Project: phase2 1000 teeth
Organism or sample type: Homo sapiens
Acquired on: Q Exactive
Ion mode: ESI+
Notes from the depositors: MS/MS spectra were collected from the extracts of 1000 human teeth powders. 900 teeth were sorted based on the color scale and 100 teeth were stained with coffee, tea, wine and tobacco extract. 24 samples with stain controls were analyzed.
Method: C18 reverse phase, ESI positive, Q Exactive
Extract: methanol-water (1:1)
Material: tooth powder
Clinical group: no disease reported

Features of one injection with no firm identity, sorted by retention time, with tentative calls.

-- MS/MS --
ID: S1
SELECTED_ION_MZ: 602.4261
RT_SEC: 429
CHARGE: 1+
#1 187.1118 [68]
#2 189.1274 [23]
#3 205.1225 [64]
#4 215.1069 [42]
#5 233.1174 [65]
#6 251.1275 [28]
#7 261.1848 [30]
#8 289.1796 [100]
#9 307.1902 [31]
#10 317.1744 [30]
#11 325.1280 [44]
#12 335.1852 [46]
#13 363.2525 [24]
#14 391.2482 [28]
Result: Formula: undetermined. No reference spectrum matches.

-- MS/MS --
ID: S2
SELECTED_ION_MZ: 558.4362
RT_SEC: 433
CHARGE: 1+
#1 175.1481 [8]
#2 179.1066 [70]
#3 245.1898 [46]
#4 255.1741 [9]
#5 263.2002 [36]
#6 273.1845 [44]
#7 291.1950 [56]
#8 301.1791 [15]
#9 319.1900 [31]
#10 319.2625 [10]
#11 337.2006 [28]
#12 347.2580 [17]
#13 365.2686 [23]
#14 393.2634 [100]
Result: Ion C31H60NO7+, likely [M+NH4]+ of C31H56O7; structure open. Likely class: Fatty Acyls. This scan alone may not settle the call.
Peak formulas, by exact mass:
- 175.1481 C13H19+
- 179.1066 C11H15O2+
- 245.1898 C17H25O+
- 255.1741 C18H23O+
- 263.2002 C17H27O2+
- 273.1845 C18H25O2+
- 291.1950 C18H27O3+
- 301.1791 C19H25O3+
Structure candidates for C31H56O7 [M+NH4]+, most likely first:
- 0.20 CCCCCCCCC=CCCCCCCCC(=O)OCCOC(=O)CCCCCCCC(=O)OCCO (in silico)
- 0.80 something else

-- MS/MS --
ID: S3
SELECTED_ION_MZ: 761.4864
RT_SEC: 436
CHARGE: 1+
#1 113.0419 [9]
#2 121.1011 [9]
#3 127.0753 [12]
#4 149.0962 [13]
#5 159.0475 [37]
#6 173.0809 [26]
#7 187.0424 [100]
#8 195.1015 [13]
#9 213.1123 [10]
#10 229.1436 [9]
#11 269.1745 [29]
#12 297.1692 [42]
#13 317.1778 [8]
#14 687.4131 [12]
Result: Low-mass fragments fit 149.0962 C10H13O+, 127.0753 C7H11O2+, 121.1011 C9H13+. Formula: undetermined. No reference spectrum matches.

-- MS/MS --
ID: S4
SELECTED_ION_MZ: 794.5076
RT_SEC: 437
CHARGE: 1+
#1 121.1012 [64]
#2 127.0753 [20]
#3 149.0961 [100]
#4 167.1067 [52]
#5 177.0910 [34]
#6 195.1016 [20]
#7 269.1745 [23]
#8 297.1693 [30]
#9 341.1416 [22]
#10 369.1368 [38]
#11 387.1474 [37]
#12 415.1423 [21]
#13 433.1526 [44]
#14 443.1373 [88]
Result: Low-mass fragments fit 149.0961 C10H13O+, 127.0753 C7H11O2+, 121.1012 C9H13+. Formula: undetermined. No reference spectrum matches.

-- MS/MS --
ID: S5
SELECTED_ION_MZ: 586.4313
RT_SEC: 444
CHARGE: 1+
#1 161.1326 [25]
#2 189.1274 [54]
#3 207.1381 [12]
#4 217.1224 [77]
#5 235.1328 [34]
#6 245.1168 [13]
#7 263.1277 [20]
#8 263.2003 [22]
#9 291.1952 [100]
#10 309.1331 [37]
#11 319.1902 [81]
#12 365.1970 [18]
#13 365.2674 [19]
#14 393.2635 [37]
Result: Candidate ion formulas, none certain: C32H60NO8+ (score 0.65, explains 84%). Under C32H60NO8+: fragment formulas: 365.2674 C22H37O4+, 319.1902 C19H27O4+, 309.1331 C16H21O6+, 291.1952 C18H27O3+, 263.2003 C17H27O2+, 263.1277 C15H19O4+, 245.1168 C15H17O3+, 235.1328 C14H19O3+, 217.1224 C14H17O2+, 207.1381 C13H19O2+, 189.1274 C13H17O+, 161.1326 C12H17+. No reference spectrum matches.
